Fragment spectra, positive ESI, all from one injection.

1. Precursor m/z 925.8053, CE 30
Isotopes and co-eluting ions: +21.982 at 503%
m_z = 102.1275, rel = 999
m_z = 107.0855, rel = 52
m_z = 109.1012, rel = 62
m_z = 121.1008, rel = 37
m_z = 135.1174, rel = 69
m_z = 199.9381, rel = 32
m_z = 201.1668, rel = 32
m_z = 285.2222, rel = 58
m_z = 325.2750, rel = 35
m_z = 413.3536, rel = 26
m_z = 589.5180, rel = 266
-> Tentative composition C59H106NO6+. What was isolated is the M+1 isotope of that ion. (p = 0.72). RT 20.3 min.

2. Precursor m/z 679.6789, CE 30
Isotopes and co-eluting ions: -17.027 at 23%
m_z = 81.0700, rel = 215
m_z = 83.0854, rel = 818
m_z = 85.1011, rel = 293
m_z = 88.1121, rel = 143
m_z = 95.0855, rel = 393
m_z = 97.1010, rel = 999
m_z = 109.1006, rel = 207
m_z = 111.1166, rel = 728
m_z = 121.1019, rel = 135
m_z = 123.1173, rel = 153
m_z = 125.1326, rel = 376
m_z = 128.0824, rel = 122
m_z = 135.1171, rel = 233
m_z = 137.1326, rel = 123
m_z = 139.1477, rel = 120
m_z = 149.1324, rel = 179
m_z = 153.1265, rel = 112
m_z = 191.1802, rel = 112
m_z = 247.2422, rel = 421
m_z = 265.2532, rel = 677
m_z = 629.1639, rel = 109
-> Tentative composition C44H88NO3+. What was isolated is the M+1 isotope of that ion. (p = 0.89). RT 20.3 min.

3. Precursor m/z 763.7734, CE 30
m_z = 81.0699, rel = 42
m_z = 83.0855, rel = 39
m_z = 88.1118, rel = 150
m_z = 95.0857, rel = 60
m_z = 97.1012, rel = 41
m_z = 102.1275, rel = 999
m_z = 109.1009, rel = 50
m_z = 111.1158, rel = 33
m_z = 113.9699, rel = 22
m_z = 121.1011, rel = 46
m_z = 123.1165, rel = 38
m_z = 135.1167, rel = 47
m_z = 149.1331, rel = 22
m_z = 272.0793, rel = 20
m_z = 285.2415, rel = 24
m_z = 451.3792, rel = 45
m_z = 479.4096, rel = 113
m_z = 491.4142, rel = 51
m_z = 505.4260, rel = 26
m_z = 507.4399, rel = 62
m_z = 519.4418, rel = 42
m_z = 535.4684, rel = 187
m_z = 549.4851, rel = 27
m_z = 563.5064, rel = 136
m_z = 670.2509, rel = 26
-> Tentative composition C50H100NO3+. What was isolated is the M+1 isotope of that ion. (p = 0.78). RT 20.3 min.

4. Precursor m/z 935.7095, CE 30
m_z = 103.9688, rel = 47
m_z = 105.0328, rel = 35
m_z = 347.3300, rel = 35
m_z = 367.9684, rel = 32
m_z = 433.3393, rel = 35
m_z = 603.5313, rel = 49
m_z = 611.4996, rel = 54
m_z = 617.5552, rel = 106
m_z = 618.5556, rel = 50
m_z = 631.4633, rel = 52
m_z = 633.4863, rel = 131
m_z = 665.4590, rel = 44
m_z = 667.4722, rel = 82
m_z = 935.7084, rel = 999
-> Tentative composition C60H96NaO6+. The spectrum may be mixed. RT 20.3 min.
Peak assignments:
  105.0328 = C7H5O+
  347.3300 = C24H43O+
  603.5313 = C37H72NaO4+
  611.4996 = C38H68NaO4+
  633.4863 = C42H65O4+
  667.4722 = C45H63O4+
  935.7084 = C60H96NaO6+ (precursor)

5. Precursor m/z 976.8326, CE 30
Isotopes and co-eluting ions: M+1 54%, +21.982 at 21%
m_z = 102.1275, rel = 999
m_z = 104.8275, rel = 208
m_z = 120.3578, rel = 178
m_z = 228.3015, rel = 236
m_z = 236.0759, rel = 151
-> Tentative composition C63H110NO6+. This scan alone may not settle the call. (p = 0.89). RT 20.3 min.

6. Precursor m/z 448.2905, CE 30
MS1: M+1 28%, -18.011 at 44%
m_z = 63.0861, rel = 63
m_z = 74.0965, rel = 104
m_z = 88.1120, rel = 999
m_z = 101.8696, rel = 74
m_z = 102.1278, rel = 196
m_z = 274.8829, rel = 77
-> By mass alone: 102.1278 C6H16N+, 88.1120 C5H14N+, 74.0965 C4H12N+. Tentative formulas, best first: C22H42NO8+ (score 0.82, explains 69%). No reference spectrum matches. RT 20.3 min.

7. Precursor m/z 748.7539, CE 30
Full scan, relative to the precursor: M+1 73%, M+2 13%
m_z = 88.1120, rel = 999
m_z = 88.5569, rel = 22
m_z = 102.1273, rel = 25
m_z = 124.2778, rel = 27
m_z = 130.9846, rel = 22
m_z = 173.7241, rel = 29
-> Tentative composition C49H98NO3+. This scan alone may not settle the call. (p = 0.70). RT 20.3 min.
Peak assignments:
  88.1120 = C5H14N+

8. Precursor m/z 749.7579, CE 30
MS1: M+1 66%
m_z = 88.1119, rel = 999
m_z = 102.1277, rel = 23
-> Tentative composition C49H98NO3+. What was isolated is the M+1 isotope of that ion. (p = 0.78). RT 20.3 min.

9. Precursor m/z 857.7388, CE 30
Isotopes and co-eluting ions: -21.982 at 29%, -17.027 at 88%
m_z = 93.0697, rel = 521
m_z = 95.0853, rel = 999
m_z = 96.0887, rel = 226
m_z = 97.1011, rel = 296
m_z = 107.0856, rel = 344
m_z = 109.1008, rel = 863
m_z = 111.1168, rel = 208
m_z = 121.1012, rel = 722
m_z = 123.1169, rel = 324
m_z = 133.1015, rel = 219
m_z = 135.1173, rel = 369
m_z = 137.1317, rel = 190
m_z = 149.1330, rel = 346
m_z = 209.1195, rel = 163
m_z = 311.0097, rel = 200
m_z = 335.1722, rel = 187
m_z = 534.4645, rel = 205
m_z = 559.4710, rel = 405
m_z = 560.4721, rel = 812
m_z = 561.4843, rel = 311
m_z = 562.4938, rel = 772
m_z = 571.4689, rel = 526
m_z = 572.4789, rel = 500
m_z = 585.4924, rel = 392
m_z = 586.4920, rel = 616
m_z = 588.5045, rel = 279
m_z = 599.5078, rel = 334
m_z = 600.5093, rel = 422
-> Tentative composition C54H98NO6+. RT 20.3 min.

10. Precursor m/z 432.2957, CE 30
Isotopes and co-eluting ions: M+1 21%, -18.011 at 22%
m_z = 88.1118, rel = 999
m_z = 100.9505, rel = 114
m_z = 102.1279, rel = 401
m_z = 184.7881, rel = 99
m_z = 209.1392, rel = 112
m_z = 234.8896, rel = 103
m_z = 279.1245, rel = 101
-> Tentative composition C22H42NO7+. This scan alone may not settle the call. (p = 0.71). RT 20.3 min.
Peak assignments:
  88.1118 = C5H14N+
  102.1279 = C6H16N+

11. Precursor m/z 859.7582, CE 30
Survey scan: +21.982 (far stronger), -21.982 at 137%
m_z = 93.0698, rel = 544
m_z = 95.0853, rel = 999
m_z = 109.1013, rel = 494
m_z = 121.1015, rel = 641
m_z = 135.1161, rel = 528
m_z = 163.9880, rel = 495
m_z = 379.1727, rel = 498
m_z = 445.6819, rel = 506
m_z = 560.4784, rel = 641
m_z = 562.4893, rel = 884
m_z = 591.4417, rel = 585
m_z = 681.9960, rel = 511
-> Tentative composition C54H100NO6+. RT 20.3 min.

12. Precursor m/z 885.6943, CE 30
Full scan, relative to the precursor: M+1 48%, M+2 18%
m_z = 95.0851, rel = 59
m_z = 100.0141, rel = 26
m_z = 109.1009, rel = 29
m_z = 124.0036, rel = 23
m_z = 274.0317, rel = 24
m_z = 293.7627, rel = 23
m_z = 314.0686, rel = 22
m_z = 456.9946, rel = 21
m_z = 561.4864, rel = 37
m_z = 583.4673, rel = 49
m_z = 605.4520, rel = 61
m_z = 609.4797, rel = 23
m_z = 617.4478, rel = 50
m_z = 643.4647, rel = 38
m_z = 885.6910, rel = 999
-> Ion formula C56H94NaO6+; adduct and structure open. This scan alone may not settle the call. RT 20.3 min.

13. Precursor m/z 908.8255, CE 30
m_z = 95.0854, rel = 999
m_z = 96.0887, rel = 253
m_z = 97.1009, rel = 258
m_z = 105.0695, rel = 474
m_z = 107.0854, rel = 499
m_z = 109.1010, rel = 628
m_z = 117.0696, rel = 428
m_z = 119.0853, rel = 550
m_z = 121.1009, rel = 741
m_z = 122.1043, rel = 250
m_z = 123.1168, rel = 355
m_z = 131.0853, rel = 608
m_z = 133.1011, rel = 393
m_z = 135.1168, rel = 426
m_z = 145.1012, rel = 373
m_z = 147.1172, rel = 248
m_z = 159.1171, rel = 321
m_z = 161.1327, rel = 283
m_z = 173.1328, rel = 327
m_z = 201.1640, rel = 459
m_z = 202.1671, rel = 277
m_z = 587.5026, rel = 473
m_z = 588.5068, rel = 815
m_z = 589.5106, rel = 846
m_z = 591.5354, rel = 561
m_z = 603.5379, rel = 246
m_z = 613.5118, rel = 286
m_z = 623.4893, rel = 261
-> By mass alone: 145.1012 C11H13+, 135.1168 C10H15+, 133.1011 C10H13+, 131.0853 C10H11+, 123.1168 C9H15+, 121.1009 C9H13+, 119.0853 C9H11+, 117.0696 C9H9+, 109.1010 C8H13+, 107.0854 C8H11+, 105.0695 C8H9+, 97.1009 C7H13+, 95.0854 C7H11+. No confident formula. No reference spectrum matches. The spectrum may be mixed. RT 20.3 min.

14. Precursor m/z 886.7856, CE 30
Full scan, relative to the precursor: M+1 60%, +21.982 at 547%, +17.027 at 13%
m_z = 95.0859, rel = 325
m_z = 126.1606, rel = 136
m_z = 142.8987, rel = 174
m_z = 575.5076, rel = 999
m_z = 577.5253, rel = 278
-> Ion formula C56H104NO6+; adduct and structure open. RT 20.3 min.

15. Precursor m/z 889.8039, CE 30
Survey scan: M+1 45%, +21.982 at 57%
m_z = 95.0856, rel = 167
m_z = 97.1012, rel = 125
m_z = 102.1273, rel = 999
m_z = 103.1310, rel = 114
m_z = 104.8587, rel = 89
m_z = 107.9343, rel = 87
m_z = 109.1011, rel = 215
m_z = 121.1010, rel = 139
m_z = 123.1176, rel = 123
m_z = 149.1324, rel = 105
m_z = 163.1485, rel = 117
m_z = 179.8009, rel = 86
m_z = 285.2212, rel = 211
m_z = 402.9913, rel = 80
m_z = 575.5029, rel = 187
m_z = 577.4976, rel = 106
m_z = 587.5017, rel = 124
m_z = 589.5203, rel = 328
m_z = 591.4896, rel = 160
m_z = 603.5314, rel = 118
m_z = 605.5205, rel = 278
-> Ion formula C56H106NO6+; adduct and structure open. What was isolated is the M+1 isotope of that ion. (p = 0.91). RT 20.3 min.

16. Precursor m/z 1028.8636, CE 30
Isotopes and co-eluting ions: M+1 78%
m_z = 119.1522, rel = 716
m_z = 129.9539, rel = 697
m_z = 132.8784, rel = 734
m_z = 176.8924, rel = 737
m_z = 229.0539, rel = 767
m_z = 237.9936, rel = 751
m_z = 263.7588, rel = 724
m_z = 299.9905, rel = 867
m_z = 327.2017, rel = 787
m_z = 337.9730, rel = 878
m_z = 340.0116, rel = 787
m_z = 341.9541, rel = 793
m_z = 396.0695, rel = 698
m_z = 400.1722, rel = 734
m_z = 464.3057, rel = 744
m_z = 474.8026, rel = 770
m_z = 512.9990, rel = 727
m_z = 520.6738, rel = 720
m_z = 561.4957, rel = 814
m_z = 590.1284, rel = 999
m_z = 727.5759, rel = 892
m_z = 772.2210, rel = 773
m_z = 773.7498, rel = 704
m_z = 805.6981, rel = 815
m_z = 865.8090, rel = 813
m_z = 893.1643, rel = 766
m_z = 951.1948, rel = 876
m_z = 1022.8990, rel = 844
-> Tentative composition C67H114NO6+. Much of the strong signal is not assigned to this ion. RT 20.3 min.

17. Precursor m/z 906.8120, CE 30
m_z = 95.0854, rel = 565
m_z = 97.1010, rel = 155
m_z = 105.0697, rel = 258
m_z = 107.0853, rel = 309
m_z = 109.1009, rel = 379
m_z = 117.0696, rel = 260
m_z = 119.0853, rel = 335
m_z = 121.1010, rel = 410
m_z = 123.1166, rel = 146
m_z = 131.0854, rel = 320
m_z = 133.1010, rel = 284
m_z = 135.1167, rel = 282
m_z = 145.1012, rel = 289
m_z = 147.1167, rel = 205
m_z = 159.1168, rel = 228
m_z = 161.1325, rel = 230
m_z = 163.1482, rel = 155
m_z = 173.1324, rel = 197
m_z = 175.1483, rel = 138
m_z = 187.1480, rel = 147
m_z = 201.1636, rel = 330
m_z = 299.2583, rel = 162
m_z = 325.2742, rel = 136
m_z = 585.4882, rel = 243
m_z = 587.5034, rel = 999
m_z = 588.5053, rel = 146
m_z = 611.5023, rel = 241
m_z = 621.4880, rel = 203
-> By mass alone: 173.1324 C13H17+, 163.1482 C12H19+, 161.1325 C12H17+, 159.1168 C12H15+, 147.1167 C11H15+, 145.1012 C11H13+, 135.1167 C10H15+, 133.1010 C10H13+, 131.0854 C10H11+, 123.1166 C9H15+, 121.1010 C9H13+, 119.0853 C9H11+, 117.0696 C9H9+, 109.1009 C8H13+, 107.0853 C8H11+, 105.0697 C8H9+, 97.1010 C7H13+, 95.0854 C7H11+. No confident formula. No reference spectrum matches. The spectrum may be mixed. RT 20.3 min.

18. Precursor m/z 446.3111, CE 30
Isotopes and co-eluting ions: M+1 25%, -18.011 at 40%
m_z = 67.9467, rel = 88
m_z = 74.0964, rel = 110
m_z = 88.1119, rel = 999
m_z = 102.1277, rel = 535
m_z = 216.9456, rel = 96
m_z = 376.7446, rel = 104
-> Tentative formulas, best first: C23H44NO7+ (score 0.82, explains 69%). Under C23H44NO7+: peaks explained: 102.1277 C6H16N+, 88.1119 C5H14N+, 74.0964 C4H12N+. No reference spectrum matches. RT 20.3 min.

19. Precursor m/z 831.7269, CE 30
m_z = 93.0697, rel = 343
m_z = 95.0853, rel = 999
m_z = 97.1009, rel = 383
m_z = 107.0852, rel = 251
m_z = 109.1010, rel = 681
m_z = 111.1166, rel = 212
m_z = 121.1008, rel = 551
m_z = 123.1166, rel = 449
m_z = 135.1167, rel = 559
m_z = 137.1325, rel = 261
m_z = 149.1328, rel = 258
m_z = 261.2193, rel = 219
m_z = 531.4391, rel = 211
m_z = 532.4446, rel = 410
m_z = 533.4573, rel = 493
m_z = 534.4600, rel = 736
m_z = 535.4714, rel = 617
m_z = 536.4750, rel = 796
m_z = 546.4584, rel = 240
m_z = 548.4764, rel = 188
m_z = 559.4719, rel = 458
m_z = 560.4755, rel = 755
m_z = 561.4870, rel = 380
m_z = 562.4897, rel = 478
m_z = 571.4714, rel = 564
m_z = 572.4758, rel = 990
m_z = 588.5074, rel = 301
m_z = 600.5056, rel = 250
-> Tentative composition C52H96NO6+. RT 20.3 min.

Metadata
Species: Caenorhabditis elegans
Mass spectrometer: Thermo Orbitrap ID-X Tribrid
Medium: NGM plates with OP50, 51 mM NaCl
Material: whole worms (day 1 adults)
Genotype: wild type
Time: day 1 adult
Method: positive mode lipidomics, C18
Sample metadata: sample source: C.Elegans tissue
Title: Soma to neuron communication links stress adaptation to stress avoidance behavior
